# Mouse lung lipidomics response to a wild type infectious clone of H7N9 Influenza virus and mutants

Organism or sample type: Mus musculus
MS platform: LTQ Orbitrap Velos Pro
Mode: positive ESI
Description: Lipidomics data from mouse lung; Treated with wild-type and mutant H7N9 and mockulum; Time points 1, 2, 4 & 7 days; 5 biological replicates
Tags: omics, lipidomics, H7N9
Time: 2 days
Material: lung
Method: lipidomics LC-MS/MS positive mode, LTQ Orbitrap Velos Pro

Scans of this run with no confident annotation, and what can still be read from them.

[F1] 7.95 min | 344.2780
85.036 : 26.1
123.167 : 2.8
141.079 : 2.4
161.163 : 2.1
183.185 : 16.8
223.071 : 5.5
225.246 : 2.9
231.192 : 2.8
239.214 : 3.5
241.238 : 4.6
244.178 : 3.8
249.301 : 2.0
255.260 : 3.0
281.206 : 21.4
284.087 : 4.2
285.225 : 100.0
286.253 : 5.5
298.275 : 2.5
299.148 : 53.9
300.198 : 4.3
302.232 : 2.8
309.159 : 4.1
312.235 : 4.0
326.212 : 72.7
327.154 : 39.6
Ion formula probably C19H38NO4+. Much of the strong signal is not assigned to this ion.

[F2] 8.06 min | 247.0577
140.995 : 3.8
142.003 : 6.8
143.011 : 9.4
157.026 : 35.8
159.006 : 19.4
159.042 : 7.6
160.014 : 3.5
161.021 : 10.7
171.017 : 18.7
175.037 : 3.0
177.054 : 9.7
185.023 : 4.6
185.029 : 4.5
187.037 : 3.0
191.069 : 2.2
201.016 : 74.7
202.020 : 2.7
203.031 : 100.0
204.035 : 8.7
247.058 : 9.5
Precursor loses C2H6O to 201.016. Formula candidates: C7H12N4O4P+ (score 0.15, explains 87%); C6H16O8P+ (score 0.08, explains 72%).

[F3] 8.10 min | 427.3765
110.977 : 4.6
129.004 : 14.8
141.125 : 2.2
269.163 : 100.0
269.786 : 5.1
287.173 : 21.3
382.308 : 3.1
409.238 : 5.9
Ion formula C26H51O4+; adduct and structure open. A better scan would help confirm this. Much of the strong signal is not assigned to this ion.

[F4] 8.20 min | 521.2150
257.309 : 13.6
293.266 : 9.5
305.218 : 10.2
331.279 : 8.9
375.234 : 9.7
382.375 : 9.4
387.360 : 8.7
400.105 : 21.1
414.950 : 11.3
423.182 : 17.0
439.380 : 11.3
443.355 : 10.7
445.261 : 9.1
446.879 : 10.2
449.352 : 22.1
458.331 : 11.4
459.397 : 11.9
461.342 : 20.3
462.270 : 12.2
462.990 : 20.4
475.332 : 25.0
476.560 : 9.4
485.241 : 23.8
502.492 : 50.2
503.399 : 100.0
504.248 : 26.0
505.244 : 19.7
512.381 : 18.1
Precursor loses HCl to 485.241.

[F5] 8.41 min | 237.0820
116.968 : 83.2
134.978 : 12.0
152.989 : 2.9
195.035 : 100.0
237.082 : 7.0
Reads as calcium adduct ion (CaC8H21O3S+). Estimated probability 0.93.

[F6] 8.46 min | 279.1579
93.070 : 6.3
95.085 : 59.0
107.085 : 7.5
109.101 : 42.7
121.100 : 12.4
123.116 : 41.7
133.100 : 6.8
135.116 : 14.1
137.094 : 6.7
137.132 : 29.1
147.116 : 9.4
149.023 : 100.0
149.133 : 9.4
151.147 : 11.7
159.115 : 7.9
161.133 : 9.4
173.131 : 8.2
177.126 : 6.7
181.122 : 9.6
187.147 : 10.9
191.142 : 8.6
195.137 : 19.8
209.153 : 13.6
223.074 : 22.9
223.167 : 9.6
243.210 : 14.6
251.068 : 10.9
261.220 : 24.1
Likely formula C16H22O4 ([M+H]+, ion C16H23O4+). Class: Benzene and substituted derivatives. Estimated probability 0.95.
Peaks: 223.167 = C14H23O2+ | 209.153 = C13H21O2+ | 195.137 = C12H19O2+ | 191.142 = C13H19O+ | 187.147 = C14H19+ | 181.122 = C11H17O2+ | 177.126 = C12H17O+ | 173.131 = C13H17+ | 161.133 = C12H17+ | 151.147 = C11H19+ | 149.133 = C11H17+ | 149.023 = C8H5O3+ | 147.116 = C11H15+ | 137.132 = C10H17+ | 135.116 = C10H15+ | 133.100 = C10H13+ | 123.116 = C9H15+ | 121.100 = C9H13+ | 109.101 = C8H13+ | 107.085 = C8H11+ | 95.085 = C7H11+ | 93.070 = C7H9+
Ranked candidates for C16H22O4 [M+H]+: Dibutyl phthalate, CCCCOC(=O)c1ccccc1C(=O)OCCCC (0.30) | Diisobutyl phthalate, CC(C)COC(=O)c1ccccc1C(=O)OCC(C)C (0.10) | MEHP, CCCCC(CC)COC(=O)c1ccccc1C(=O)O (0.04) | something else (0.56)

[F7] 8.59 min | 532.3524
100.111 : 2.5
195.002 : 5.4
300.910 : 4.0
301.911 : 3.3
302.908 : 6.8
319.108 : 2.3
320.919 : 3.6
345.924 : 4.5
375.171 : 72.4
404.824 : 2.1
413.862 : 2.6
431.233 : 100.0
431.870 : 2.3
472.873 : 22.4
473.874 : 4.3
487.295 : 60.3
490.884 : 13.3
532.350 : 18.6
Precursor loses C2H7N to 487.295. Formula candidates: C31H51NO4P+ (score 0.19, explains 48%).

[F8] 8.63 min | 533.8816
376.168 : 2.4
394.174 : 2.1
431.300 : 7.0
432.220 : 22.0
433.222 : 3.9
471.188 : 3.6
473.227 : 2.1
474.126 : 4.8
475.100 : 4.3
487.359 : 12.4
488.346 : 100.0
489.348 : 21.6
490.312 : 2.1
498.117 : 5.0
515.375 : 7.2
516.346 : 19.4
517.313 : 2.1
Likely inorganic or metal-containing ion. A better scan would help confirm this. Estimated probability 0.78.

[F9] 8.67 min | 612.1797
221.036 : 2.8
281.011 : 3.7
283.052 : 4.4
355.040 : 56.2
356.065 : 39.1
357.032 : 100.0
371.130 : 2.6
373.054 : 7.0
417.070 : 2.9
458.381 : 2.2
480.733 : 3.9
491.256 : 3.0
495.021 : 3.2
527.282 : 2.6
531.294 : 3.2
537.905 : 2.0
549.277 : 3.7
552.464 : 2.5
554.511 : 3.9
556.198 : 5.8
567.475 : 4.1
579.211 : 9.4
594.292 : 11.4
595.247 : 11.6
Formula candidates: C29H30N3O12+ (score 0.09, explains 55%).

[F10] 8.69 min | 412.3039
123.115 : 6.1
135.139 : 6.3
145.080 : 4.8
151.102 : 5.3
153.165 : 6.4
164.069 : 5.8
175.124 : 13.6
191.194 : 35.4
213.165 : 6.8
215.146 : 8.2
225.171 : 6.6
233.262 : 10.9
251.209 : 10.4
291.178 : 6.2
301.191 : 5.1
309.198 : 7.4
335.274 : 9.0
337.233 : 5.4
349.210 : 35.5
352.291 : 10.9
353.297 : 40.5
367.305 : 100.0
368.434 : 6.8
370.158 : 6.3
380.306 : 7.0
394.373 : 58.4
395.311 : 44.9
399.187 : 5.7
Ion formula probably C23H42NO5+. Much of the strong signal is not assigned to this ion.

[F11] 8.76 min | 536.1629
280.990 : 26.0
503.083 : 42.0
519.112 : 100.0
Likely siloxane background ion. A better scan would help confirm this. Estimated probability 0.93.

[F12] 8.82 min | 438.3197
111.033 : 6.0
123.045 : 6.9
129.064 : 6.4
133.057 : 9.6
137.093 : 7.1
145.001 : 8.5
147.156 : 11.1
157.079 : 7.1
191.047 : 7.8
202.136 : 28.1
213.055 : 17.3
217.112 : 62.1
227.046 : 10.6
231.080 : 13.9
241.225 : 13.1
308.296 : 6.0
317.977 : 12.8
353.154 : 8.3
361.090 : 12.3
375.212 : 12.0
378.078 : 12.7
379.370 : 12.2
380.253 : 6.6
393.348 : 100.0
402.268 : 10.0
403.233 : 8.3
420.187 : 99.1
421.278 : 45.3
Ion formula probably C25H44NO5+. A better scan would help confirm this. Much of the strong signal is not assigned to this ion.

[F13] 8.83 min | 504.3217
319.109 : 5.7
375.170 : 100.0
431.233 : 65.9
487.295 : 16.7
Ion formula probably C29H47NO4P+. Estimated probability 0.59.
Peaks: 487.295 = C29H44O4P+ | 431.233 = C25H36O4P+ | 375.170 = C21H28O4P+ | 319.109 = C17H20O4P+
Ranked candidates for C29H43O4P [M+NH4]+: CC(C)(C)c1cc2c(c(C(C)(C)C)c1)OP(=O)(O)Oc1c(cc(C(C)(C)C)cc1C(C)(C)C)C2 (0.29) | something else (0.71)

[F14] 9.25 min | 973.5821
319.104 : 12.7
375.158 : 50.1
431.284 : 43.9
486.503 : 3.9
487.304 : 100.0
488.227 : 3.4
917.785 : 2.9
Ion formula probably C58H87O8P2+. Another ion of the same compound would help confirm this. Estimated probability 0.63.
Peaks: 375.158 = C24H23O4+ | 319.104 = C10H25O7P2+

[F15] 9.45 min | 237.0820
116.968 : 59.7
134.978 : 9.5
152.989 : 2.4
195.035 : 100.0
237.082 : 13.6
Reads as calcium adduct ion (CaC8H21O3S+). Estimated probability 0.93.

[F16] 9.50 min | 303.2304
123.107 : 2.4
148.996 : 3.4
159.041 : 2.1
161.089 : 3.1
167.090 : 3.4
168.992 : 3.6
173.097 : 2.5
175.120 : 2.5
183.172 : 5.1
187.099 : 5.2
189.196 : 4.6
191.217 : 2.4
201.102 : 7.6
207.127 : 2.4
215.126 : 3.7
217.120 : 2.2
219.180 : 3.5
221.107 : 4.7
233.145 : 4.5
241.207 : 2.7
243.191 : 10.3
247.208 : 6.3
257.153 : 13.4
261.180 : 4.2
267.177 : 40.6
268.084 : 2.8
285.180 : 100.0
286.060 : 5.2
Ion formula probably C20H31O2+. A better scan would help confirm this. Much of the strong signal is not assigned to this ion.

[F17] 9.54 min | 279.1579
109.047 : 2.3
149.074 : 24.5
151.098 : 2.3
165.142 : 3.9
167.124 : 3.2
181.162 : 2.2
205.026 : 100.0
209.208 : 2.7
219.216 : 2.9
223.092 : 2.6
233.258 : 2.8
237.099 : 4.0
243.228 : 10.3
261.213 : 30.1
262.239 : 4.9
Ion formula C16H23O4+; adduct and structure open. A better scan would help confirm this. Much of the strong signal is not assigned to this ion.

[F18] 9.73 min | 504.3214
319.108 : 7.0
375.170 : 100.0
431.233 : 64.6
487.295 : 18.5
Ion formula probably C29H47NO4P+. Estimated probability 0.59.
Peaks: 487.295 = C29H44O4P+ | 431.233 = C25H36O4P+ | 375.170 = C21H28O4P+ | 319.108 = C17H20O4P+
Ranked candidates for C29H43O4P [M+NH4]+: CC(C)(C)c1cc2c(c(C(C)(C)C)c1)OP(=O)(O)Oc1c(cc(C(C)(C)C)cc1C(C)(C)C)C2 (0.46) | something else (0.54)

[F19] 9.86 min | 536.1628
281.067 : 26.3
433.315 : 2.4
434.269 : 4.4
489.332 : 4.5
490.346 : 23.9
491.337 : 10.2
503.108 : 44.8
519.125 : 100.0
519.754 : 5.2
Likely siloxane background ion. A better scan would help confirm this. Estimated probability 0.93.
